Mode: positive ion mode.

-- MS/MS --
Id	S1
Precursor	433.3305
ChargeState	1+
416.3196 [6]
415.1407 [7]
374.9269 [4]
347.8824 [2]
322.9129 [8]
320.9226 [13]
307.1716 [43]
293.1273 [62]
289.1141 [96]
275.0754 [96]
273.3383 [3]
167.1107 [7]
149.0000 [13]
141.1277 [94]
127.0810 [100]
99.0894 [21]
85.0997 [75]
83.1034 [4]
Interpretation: Best ion formula, uncertain: C27H45O4+. A better scan would help confirm this. Some main peaks are unassigned, so the spectrum may be mixed. RT 13.9 min.

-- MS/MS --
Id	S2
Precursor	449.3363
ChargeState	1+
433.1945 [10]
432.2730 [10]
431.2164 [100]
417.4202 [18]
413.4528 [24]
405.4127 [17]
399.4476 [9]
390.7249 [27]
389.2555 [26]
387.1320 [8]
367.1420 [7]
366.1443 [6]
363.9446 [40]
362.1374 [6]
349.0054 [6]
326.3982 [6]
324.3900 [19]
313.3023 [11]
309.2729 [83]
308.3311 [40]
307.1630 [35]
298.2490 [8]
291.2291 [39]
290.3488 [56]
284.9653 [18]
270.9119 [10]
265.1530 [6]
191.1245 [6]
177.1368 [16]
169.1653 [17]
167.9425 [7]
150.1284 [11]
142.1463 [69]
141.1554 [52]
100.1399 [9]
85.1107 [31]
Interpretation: Best ion formula, uncertain: C26H45N2O4+. A better scan would help confirm this. RT 14.4 min.

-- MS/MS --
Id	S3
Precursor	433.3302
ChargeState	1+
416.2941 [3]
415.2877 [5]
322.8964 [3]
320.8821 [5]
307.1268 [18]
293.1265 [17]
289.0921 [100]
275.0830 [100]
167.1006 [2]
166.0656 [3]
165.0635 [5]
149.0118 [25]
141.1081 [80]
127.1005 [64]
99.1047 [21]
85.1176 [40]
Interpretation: Best ion formula, uncertain: C27H45O4+. A better scan would help confirm this. Some main peaks are unassigned, so the spectrum may be mixed. RT 14.7 min.

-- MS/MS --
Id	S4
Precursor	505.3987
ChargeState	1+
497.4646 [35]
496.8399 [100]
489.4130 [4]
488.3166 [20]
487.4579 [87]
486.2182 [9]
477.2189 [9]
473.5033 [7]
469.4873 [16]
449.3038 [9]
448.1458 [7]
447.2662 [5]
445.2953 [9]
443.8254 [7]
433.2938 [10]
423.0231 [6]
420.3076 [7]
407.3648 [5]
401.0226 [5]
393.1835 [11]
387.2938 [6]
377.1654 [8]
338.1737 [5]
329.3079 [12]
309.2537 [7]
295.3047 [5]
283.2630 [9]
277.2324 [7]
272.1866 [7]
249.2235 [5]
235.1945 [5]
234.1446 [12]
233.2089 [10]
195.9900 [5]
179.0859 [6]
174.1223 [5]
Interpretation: Best ion formula, uncertain: C30H53N2O4+. A better scan would help confirm this. Some main peaks are unassigned, so the spectrum may be mixed. RT 14.9 min.

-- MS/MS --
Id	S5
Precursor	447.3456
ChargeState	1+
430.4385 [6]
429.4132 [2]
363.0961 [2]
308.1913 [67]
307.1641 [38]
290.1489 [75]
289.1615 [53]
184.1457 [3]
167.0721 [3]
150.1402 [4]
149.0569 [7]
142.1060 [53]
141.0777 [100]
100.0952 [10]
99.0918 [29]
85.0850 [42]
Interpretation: Best ion formula, uncertain: C28H47O4+. A better scan would help confirm this. Some main peaks are unassigned, so the spectrum may be mixed. RT 14.9 min.

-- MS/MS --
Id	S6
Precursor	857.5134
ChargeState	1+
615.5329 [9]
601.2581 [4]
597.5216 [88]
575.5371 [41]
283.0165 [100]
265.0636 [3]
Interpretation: Best ion formula, uncertain: C43H79NaO13P+. RT 15.0 min.

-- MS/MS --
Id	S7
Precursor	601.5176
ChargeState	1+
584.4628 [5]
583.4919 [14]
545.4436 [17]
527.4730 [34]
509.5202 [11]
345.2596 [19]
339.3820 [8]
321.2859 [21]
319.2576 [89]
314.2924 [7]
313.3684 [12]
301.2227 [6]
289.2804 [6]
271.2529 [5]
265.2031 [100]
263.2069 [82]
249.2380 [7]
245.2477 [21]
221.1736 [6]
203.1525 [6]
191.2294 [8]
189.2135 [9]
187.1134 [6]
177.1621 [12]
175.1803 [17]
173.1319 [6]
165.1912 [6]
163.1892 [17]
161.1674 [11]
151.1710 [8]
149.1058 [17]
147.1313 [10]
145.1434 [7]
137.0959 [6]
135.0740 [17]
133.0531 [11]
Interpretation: Best ion formula, uncertain: C39H69O4+. A better scan would help confirm this. Some main peaks are unassigned, so the spectrum may be mixed. RT 15.2 min.

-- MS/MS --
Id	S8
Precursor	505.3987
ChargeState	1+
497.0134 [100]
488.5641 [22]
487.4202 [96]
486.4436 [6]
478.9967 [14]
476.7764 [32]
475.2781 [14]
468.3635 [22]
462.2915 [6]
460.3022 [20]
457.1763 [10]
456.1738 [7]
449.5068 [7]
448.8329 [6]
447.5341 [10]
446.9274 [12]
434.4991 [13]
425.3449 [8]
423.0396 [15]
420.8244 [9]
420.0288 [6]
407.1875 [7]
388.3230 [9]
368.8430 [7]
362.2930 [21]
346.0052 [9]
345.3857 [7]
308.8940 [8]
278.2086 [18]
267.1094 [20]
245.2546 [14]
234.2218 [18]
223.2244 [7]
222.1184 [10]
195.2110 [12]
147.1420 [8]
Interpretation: Likely siloxane background ion. A better scan would help confirm this. RT 15.4 min.

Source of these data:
Organism: Homo sapiens
Preparation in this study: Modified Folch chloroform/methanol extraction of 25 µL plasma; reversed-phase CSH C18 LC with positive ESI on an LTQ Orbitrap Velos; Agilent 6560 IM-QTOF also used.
Run details: extract: modified Folch chloroform/methanol; method: LC-MS positive mode, Orbitrap Velos, CSH column; material: plasma
Study: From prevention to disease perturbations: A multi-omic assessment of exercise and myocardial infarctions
